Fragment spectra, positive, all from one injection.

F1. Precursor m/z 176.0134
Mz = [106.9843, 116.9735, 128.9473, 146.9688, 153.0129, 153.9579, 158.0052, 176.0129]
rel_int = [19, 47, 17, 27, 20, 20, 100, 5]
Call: Probably not a sample metabolite as such: iron adduct ion, FeC5H12O3+. A better scan would help confirm this. Observed at 84 s.

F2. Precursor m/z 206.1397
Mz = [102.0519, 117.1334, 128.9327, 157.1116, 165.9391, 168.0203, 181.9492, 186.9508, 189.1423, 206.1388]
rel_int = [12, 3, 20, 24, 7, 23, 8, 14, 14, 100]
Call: Best ion formula, uncertain: C9H20NO4+. A better scan would help confirm this. Observed at 61 s.

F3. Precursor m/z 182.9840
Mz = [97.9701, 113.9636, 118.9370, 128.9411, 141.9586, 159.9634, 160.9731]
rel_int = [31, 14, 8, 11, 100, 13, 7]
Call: Reads as inorganic or metal-containing ion. Observed at 82 s.

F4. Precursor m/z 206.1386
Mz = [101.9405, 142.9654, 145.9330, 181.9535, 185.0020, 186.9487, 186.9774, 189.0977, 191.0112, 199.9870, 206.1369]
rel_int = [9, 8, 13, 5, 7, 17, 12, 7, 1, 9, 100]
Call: Best ion formula, uncertain: C9H20NO4+. A better scan would help confirm this. Observed at 64 s.

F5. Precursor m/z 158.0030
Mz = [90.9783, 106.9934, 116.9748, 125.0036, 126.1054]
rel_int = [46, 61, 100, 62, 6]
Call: Reads as inorganic or metal-containing ion. A better scan would help confirm this. Observed at 71 s.

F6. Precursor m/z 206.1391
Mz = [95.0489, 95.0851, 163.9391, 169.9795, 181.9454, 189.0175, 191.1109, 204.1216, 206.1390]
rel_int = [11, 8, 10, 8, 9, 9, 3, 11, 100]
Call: Best ion formula, uncertain: C9H20NO4+. Observed at 86 s.

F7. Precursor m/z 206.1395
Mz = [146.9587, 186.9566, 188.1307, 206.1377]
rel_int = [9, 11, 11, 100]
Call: Best ion formula, uncertain: C9H20NO4+. Observed at 82 s.

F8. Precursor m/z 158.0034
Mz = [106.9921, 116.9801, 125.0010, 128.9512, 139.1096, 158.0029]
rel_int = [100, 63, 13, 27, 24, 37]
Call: Reads as inorganic or metal-containing ion. A better scan would help confirm this. Observed at 65 s.

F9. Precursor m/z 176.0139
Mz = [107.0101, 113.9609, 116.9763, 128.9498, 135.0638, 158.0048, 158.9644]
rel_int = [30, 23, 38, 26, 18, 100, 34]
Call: Reads as inorganic or metal-containing ion. A better scan would help confirm this. Observed at 65 s.

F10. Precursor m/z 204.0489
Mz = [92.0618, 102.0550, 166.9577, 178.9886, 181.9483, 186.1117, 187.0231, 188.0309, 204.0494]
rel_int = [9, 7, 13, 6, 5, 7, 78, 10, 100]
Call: Ion formula C8H11FNO2S+; adduct and structure open. Class: Benzene and substituted derivatives. A better scan would help confirm this. Observed at 109 s.
Peak formulas, by exact mass: m/z 204.0494 precursor | m/z 188.0309 C8H9FO2S+• | m/z 187.0231 C8H8FO2S+ | m/z 102.0550 C4H8NO2+ | m/z 92.0618 C7H8+•

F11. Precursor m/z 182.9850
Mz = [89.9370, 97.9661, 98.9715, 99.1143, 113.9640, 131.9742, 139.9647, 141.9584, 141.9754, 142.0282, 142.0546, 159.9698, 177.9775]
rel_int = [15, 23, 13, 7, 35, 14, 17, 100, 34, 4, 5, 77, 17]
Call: Reads as inorganic or metal-containing ion. Observed at 84 s.

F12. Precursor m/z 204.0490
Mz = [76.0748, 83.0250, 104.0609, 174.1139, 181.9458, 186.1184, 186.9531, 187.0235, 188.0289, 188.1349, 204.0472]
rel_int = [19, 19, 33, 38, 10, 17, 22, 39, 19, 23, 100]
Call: Best ion formula, uncertain: C8H11FNO2S+. Observed at 100 s.

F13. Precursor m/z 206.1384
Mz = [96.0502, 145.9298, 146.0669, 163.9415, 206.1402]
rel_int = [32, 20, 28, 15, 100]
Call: Ion formula C9H20NO4+; adduct and structure open. A better scan would help confirm this. Observed at 77 s.

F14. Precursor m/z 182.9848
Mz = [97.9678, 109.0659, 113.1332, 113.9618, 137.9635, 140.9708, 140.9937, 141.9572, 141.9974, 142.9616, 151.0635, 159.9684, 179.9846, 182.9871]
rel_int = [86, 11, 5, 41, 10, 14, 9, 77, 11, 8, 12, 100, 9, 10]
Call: Reads as inorganic or metal-containing ion. Observed at 85 s.

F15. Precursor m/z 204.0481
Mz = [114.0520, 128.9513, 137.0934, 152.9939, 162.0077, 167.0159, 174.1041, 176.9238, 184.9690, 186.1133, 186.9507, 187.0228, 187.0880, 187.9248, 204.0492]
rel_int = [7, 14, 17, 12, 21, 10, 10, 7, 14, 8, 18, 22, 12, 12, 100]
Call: Ion formula C8H11FNO2S+; adduct and structure open. A better scan would help confirm this. Observed at 106 s.

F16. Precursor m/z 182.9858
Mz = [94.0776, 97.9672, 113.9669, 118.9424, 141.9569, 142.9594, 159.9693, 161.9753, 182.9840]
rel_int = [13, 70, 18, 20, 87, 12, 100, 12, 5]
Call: Reads as inorganic or metal-containing ion. Observed at 51 s.

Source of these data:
Organism: Homo sapiens
Mass spectrometer: maXis
Preparation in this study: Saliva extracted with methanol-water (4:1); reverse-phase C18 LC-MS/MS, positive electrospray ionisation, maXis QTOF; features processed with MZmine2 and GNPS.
Extract: methanol-water (4:1)
Material: saliva
Method: C18 reverse phase, ESI positive, maXis
Clinical group: healthy, caries free
Dentition stage: Mixed
Study: Children Saliva
Keywords: Saliva Childhood Caries Health
